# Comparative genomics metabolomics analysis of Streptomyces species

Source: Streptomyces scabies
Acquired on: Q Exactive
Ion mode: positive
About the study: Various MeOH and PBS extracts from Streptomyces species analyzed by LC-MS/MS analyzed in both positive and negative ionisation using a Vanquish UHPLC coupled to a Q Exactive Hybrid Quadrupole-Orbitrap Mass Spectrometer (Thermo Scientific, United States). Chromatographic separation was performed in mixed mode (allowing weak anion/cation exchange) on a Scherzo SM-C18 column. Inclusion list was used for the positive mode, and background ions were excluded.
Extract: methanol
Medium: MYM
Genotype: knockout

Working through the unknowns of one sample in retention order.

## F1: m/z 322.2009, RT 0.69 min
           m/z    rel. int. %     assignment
      191.1067            100    C12H15O2+
      163.1118             71     C11H15O+
      119.0858             56       C9H11+
      145.1012             48      C11H13+
       86.0971             19      C5H12N+
      117.0701             15        C9H9+
       91.0549             13        C7H7+
      121.1013              9       C9H13+
      135.1172              9      C10H15+
      105.0702              7        C8H9+
      147.1166              7      C11H15+
      276.1955              6 C17H26NO2+ loss of CH2O2
       93.0703              6        C7H9+
      322.2028              5    precursor
Assignment: Tentatively CFA-L-isoleucine, CCC1C=C(C(=O)NC(C(=O)O)C(C)CC)C2CCC(=O)C2C1 or a related isomer (C18H27NO4, [M+H]+). Likely class: Carboxylic acids and derivatives. Confidence 0.56.
Possible structures for C18H27NO4 [M+H]+ (probability): CFA-L-isoleucine, CCC1C=C(C(=O)NC(C(=O)O)C(C)CC)C2CCC(=O)C2C1: 56%; other: 44%

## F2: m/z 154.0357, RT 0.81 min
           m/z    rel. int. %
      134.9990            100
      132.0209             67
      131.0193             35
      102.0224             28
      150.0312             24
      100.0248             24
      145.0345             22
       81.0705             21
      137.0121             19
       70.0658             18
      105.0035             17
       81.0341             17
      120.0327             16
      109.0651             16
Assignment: Not annotated.

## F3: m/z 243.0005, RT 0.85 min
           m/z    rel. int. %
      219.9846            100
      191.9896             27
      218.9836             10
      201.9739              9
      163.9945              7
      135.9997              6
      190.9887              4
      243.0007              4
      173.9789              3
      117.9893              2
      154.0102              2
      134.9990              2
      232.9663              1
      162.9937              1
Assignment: Reads as inorganic or metal-containing ion. Confidence 0.80.

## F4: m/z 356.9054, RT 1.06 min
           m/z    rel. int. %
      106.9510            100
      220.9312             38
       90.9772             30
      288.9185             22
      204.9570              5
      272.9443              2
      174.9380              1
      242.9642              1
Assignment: Reads as inorganic or metal-containing ion. Confidence 0.80.

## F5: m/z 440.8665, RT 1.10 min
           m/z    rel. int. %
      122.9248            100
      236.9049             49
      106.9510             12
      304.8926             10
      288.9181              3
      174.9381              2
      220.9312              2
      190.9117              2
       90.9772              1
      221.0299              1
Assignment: Reads as inorganic or metal-containing ion. Confidence 0.80.

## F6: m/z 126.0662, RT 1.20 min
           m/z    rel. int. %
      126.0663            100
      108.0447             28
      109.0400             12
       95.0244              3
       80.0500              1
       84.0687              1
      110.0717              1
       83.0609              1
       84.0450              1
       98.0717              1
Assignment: Likely formula C5H7N3O ([M+H]+, ion C5H8N3O+).

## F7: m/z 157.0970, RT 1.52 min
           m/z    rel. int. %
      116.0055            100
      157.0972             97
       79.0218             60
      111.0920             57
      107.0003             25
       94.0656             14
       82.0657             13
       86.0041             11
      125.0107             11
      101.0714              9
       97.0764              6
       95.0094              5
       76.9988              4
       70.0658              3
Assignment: Composition C7H13N2O2+; not identified further. This ion alone may not settle the call. Much of the strong signal is not assigned to this ion.

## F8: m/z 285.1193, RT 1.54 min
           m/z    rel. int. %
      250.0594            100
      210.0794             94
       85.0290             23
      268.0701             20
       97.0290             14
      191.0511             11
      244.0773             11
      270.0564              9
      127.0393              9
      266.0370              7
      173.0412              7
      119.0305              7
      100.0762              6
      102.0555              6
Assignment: Best ion formula, uncertain: C11H17N4O5+. This scan alone may not settle the call. Much of the strong signal is not assigned to this ion.
